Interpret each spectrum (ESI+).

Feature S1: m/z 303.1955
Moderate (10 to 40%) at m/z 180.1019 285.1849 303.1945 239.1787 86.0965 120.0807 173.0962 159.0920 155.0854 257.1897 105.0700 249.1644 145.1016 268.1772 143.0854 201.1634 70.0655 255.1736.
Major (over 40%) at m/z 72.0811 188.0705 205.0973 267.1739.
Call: Neutral losses: H2O to 285.1849, 2 H2O to 267.1739, CH2O2 to 257.1897, CH2O2 + H2O to 239.1787. Low-mass fragments fit 155.0854 C12H11+, 145.1016 C11H13+, 143.0854 C11H11+, 105.0700 C8H9+, 86.0965 C5H12N+, 72.0811 C4H10N+, 70.0655 C4H8N+. Possible markers: 86.0965 (leucine or isoleucine immonium). Retention time: 113 s.

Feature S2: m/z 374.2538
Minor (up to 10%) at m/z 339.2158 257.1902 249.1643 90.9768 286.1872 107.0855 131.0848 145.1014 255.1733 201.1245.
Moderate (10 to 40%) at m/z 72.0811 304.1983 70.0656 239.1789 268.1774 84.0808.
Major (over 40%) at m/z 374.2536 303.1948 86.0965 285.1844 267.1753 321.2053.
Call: Formula candidates: C19H36NO6+ 0.36. Neutral losses: H2O + NH3 to 339.2158. Low-mass fragments fit 145.1014 C11H13+, 131.0848 C10H11+, 107.0855 C8H11+, 86.0965 C5H12N+, 84.0808 C5H10N+, 72.0811 C4H10N+, 70.0656 C4H8N+. Possible markers: 86.0965 (leucine or isoleucine immonium), 70.0656 (proline immonium). Retention time: 114 s.

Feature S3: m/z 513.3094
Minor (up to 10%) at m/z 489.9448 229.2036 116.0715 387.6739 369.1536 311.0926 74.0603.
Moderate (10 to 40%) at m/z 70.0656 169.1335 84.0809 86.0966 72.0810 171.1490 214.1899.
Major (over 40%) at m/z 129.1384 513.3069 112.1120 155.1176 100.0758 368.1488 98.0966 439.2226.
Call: Low-mass fragments fit 129.1384 C7H17N2+, 116.0715 C5H10NO2+, 112.1120 C7H14N+, 98.0966 C6H12N+, 86.0966 C5H12N+, 84.0809 C5H10N+, 74.0603 C3H8NO+, 72.0810 C4H10N+, 70.0656 C4H8N+. Possible markers: 86.0966 (leucine or isoleucine immonium), 84.0809 (lysine or pipecolate immonium), 70.0656 (proline immonium). Retention time: 115 s.

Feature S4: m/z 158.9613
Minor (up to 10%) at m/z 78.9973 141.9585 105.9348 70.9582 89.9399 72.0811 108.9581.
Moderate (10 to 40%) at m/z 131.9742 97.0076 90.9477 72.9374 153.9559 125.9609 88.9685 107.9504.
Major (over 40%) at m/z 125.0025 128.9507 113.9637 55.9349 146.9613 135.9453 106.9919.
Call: Reads as inorganic or metal-containing ion. Retention time: 116 s.

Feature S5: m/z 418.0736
Minor (up to 10%) at m/z 239.0156 276.1960 110.0711 [C5H8N3+] 72.0809 [C4H10N+] 203.1214 173.1278 149.0431 71.0858 [C5H11+] 130.0860 [C6H12NO2+].
Moderate (10 to 40%) at m/z 339.2288 70.0654 [C4H8N+] 120.0808 [C8H10N+] 76.0217 [C2H6NS+] 84.0809 [C5H10N+] 271.0411 [C7H15N2O5S2+ (loss of C8H5NO2)] 87.0553 [C3H7N2O+] 136.0757 [C8H10NO+].
Major (over 40%) at m/z 126.0219 [C2H8NO3S+] 146.0269 [C5H8NO2S+] 118.0321 [C4H8NOS+] 148.0391 [C8H6NO2+] 86.0964 [C5H12N+].
Call: Best ion formula, uncertain: C15H20N3O7S2+. Retention time: 116 s.

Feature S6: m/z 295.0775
Minor (up to 10%) at m/z 86.9900 [C3H3OS+] 193.9937 [C5H8NO3S2+ (loss of C5H11NO)] 213.0071 86.0059 84.0809 86.0963.
Moderate (10 to 40%) at m/z 108.0113 [C2H6NO2S+ (loss of C8H13NO2S)] 142.0685 [C7H12NS+ (loss of C3H7NO4S)] 58.9954 [C2H3S+].
Major (over 40%) at m/z 295.0774 [C10H19N2O4S2+ (precursor)] 212.0045 [C5H10NO4S2+ (loss of C5H9N)] 126.0219 [C2H8NO3S+ (loss of C8H11NOS)].
Call: Likely formula C10H18N2O4S2 ([M+H]+, ion C10H19N2O4S2+). Class: Carboxylic acids and derivatives. Retention time: 118 s.
Candidates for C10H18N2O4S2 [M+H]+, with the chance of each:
- 48% CCC(C)C1=NC(C(=O)NCCS(=O)(=O)O)CS1
- 52% other

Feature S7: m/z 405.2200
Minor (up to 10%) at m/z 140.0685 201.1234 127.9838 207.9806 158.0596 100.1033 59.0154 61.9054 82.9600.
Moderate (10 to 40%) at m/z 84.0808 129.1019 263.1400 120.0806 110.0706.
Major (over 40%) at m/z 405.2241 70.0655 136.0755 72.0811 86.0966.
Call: Low-mass fragments fit 120.0806 C8H10N+, 110.0706 C5H8N3+, 86.0966 C5H12N+, 84.0808 C5H10N+, 72.0811 C4H10N+, 70.0655 C4H8N+. Possible markers: 120.0806 (phenylalanine immonium), 86.0966 (leucine or isoleucine immonium), 84.0808 (lysine or pipecolate immonium). Retention time: 119 s.

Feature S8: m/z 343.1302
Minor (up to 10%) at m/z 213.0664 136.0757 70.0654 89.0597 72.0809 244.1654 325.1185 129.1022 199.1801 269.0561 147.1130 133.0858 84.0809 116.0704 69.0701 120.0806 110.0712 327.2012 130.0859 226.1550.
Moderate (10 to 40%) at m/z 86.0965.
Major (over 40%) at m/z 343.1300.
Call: Formula candidates: C18H19N2O5+ 0.19. Neutral losses: H2O to 325.1185. Low-mass fragments fit 120.0806 C8H10N+, 116.0704 C5H10NO2+, 89.0597 C4H9O2+, 86.0965 C5H12N+, 84.0809 C5H10N+, 72.0809 C4H10N+, 70.0654 C4H8N+, 69.0701 C5H9+. Possible markers: 89.0597 (polyethylene glycol unit), 86.0965 (leucine or isoleucine immonium), 70.0654 (proline immonium). Retention time: 119 s.

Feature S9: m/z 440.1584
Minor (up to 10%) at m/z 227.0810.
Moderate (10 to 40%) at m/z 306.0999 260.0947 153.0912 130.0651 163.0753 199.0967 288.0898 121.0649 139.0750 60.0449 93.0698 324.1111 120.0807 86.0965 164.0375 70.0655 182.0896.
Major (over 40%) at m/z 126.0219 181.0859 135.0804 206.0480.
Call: Formula candidates: C17H30NO10S+ 0.41. Neutral losses: C6H12O6 to 260.0947. Low-mass fragments fit 130.0651 C9H8N+, 120.0807 C8H10N+, 93.0698 C7H9+, 86.0965 C5H12N+, 70.0655 C4H8N+, 60.0449 C2H6NO+. Possible markers: 130.0651 (indole methylene). Retention time: 120 s.

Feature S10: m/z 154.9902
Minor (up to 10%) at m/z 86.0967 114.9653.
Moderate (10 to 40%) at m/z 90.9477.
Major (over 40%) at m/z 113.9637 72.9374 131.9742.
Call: Reads as inorganic or metal-containing ion. Retention time: 120 s.

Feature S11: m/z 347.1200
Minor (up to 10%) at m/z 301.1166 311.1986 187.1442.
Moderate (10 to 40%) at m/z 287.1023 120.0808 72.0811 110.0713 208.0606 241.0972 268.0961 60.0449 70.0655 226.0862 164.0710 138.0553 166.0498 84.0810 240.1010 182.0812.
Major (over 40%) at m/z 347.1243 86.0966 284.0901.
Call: Low-mass fragments fit 138.0553 C7H8NO2+, 120.0808 C8H10N+, 86.0966 C5H12N+, 84.0810 C5H10N+, 72.0811 C4H10N+, 70.0655 C4H8N+, 60.0449 C2H6NO+. Possible markers: 120.0808 (phenylalanine immonium), 86.0966 (leucine or isoleucine immonium), 84.0810 (lysine or pipecolate immonium). Retention time: 121 s.

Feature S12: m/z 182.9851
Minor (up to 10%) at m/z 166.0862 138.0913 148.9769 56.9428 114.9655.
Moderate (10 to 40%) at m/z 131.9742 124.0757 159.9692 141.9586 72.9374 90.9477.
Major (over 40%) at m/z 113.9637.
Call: Reads as inorganic or metal-containing ion. Retention time: 122 s.

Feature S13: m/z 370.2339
Minor (up to 10%) at m/z 95.0604 [C5H7N2+] 112.0871 [C5H10N3+] 325.2344 86.0966 [C5H12N+] 70.0656 [C4H8N+] 326.2444 [C17H32N3O3+ (loss of CO2)] 111.0747 83.0604 [C4H7N2+] 120.0807 72.0811 136.0756 113.0706.
Moderate (10 to 40%) at m/z 324.2279 [C17H30N3O3+ (loss of CH2O2)] 156.0769 [C6H10N3O2+].
Major (over 40%) at m/z 370.2338 [C18H32N3O5+ (precursor)] 110.0713 [C5H8N3+].
Call: Best ion formula, uncertain: C18H32N3O5+. Class: Carboxylic acids and derivatives. Retention time: 123 s.

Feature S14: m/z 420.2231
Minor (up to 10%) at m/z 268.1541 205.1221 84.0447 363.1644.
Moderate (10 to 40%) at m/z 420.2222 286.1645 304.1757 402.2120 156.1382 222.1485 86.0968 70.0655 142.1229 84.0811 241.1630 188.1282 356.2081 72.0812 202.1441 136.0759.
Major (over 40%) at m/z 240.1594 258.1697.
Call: Formula candidates: C19H34NO9+ 0.87. If C19H34NO9+: peaks explained: 402.2120 C19H32NO8+, 363.1644 C16H27O9+, 356.2081 C18H30NO6+, 304.1757 C14H26NO6+, 286.1645 C14H24NO5+, 268.1541 C14H22NO4+, 258.1697 C13H24NO4+, 240.1594 C13H22NO3+, 222.1485 C13H20NO2+, 205.1221 C13H17O2+, 202.1441 C10H20NO3+, 188.1282 C9H18NO3+, 156.1382 C9H18NO+, 142.1229 C8H16NO+, 136.0759 C8H10NO+, 86.0968 C5H12N+, 84.0811 C5H10N+, 84.0447 C4H6NO+, 72.0812 C4H10N+, 70.0655 C4H8N+. Neutral losses: H2O to 402.2120, CH2O2 + H2O to 356.2081, C6H10O5 to 258.1697, C6H12O6 to 240.1594. Retention time: 123 s.

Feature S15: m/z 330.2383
Minor (up to 10%) at m/z 116.1068 [C6H14NO+] 313.1280 172.1526 99.0441 [C5H7O2+] 231.1701 [C11H23N2O3+ (loss of C5H9NO)] 197.0809 200.1473 179.0684 185.1651 [C10H21N2O+ (loss of C6H11NO3)] 71.0495 [C4H7O+] 207.1240 135.0806 113.0598 73.0845 215.0914 55.0549.
Moderate (10 to 40%) at m/z 199.1440 [C10H19N2O2+ (loss of C6H13NO2)] 86.0964 [C5H12N+] 253.1067 151.0751 [C9H11O2+ (loss of C7H21N3O2)].
Major (over 40%) at m/z 72.0810 [C4H10N+] 171.1491 [C9H19N2O+ (loss of C7H13NO3)].
Call: Likely formula C16H31N3O4 ([M+H]+, ion C16H32N3O4+). Retention time: 124 s.
Candidates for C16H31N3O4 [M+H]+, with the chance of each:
- 29% Val-Val-Leu, CC(C)CC(NC(=O)C(NC(=O)C(N)C(C)C)C(C)C)C(=O)O
- 18% Val-Val-Ile, CCC(C)C(NC(=O)C(NC(=O)C(N)C(C)C)C(C)C)C(=O)O
- 53% other

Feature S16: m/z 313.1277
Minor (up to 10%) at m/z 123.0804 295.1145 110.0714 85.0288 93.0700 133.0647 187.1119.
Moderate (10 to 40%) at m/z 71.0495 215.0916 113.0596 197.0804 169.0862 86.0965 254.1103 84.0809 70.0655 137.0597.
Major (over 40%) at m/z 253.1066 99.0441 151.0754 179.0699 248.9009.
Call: Neutral losses: C2H4O2 to 253.1066, C6H10O5 to 151.0754. Low-mass fragments fit 93.0700 C7H9+, 86.0965 C5H12N+, 85.0288 C4H5O2+, 84.0809 C5H10N+, 71.0495 C4H7O+, 70.0655 C4H8N+. Possible markers: 86.0965 (leucine or isoleucine immonium), 84.0809 (lysine or pipecolate immonium). Retention time: 126 s.

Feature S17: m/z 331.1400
Minor (up to 10%) at m/z 113.0596 [C6H9O2+] 199.1437 [C10H19N2O2+ (loss of C5H5ClO2)] 120.0808 [C8H10N+] 175.1192 201.1236 [C9H17N2O3+ (loss of C6H7ClO)] 136.0751 [C8H10NO+ (loss of C7H14ClNO3)] 84.0810 [C5H10N+] 199.1808 [C11H23N2O+ (loss of C4HClO3)].
Moderate (10 to 40%) at m/z 179.0700 [C10H11O3+ (loss of C5H13ClN2O)] 313.1271 197.0811 [C10H13O4+ (loss of C5H11ClN2)] 71.0494 [C4H7O+] 99.0441 [C5H7O2+] 169.0862 [C9H13O3+ (loss of C6H11ClN2O)] 171.1491 [C9H19N2O+ (loss of C6H5ClO3)] 70.0654 [C4H8N+] 215.0913.
Major (over 40%) at m/z 86.0965 [C5H12N+] 173.1287 [C8H17N2O2+ (loss of C7H7ClO2)] 151.0755 [C9H11O2+ (loss of C6H13ClN2O2)] 72.0810 [C4H10N+] 253.1065.
Call: Best ion formula, uncertain: C15H24ClN2O4+. This ion alone may not settle the call. Retention time: 126 s.

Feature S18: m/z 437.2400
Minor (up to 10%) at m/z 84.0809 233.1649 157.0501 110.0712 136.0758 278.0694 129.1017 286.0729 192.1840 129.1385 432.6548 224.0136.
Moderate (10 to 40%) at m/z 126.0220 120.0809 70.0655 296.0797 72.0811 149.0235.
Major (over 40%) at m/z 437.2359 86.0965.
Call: Low-mass fragments fit 129.1385 C7H17N2+, 120.0809 C8H10N+, 86.0965 C5H12N+, 84.0809 C5H10N+, 72.0811 C4H10N+, 70.0655 C4H8N+. Possible markers: 120.0809 (phenylalanine immonium), 86.0965 (leucine or isoleucine immonium), 70.0655 (proline immonium). Retention time: 126 s.

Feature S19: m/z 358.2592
Minor (up to 10%) at m/z 120.0807 [C8H10N+] 270.1929 90.9769 232.1178 [C10H18NO5+ (loss of C9H18)] 147.1130 124.0759 [C7H10NO+] 132.1018 [C6H14NO2+].
Moderate (10 to 40%) at m/z 116.0706 [C5H10NO2+] 305.2108 [C19H29O3+ (loss of 2 H2O + NH3)] 155.1177 251.1787 228.1342 70.0655 [C4H8N+] 183.1136 288.2033 84.0810 [C5H10N+] 141.1015.
Major (over 40%) at m/z 86.0965 [C5H12N+] 200.1393 287.2004 [C19H27O2+ (loss of H9NO3)] 358.2585 [C19H36NO5+ (precursor)] 269.1895 [C19H25O+ (loss of H11NO4)].
Call: Best ion formula, uncertain: C19H36NO5+. This scan alone may not settle the call. Retention time: 126 s.

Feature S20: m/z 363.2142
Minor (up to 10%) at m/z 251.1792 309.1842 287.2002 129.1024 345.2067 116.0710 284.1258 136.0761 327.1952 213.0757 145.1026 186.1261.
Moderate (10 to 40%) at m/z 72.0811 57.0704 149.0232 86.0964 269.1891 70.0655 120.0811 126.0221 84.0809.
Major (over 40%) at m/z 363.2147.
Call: Neutral losses: 3 H2O to 309.1842. Low-mass fragments fit 136.0761 C8H10NO+, 120.0811 C8H10N+, 116.0710 C5H10NO2+, 86.0964 C5H12N+, 84.0809 C5H10N+, 72.0811 C4H10N+, 70.0655 C4H8N+, 57.0704 C4H9+. Possible markers: 136.0761 (tyrosine immonium), 120.0811 (phenylalanine immonium), 86.0964 (leucine or isoleucine immonium). Retention time: 127 s.

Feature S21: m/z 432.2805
Minor (up to 10%) at m/z 86.0966 87.0442 [C4H7O2+] 90.0632 134.0889 70.0653 416.2578 110.0713 221.1387.
Moderate (10 to 40%) at m/z 177.1122 [C8H17O4+] 415.2541 [C18H39O10+ (loss of NH3)].
Major (over 40%) at m/z 89.0598 [C4H9O2+] 133.0859 [C6H13O3+].
Call: Likely Nonaethylene glycol, OCCOCCOCCOCCOCCOCCOCCOCCOCCO (C18H38O10, [M+NH4]+). Class: Organooxygen compounds. Retention time: 127 s.
Candidates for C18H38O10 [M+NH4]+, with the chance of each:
- 87% Nonaethylene glycol, OCCOCCOCCOCCOCCOCCOCCOCCOCCO
- 13% other

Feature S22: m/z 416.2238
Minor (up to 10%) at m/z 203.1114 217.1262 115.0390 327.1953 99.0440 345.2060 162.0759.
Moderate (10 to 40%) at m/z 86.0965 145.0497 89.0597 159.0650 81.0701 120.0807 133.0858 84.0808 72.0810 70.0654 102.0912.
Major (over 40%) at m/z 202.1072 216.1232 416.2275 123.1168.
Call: Low-mass fragments fit 123.1168 C9H15+, 120.0807 C8H10N+, 115.0390 C5H7O3+, 89.0597 C4H9O2+, 86.0965 C5H12N+, 84.0808 C5H10N+, 81.0701 C6H9+, 72.0810 C4H10N+, 70.0654 C4H8N+. Possible markers: 120.0807 (phenylalanine immonium), 89.0597 (polyethylene glycol unit), 86.0965 (leucine or isoleucine immonium). Retention time: 127 s.

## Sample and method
Organism: Mus musculus
Instrument: Q Exactive
Preparation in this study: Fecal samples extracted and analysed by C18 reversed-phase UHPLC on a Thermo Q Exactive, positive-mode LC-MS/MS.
Time: before sleep disruption
Strain: C57BL/6N
Material: feces
Medium: high-fat diet
Treatment: sleep disruption
Method: C18 RP UHPLC, Q Exactive, positive mode
Latitude and longitude as deposited: 42.06 N, 87.67 W
Study: ONR MouseStudy
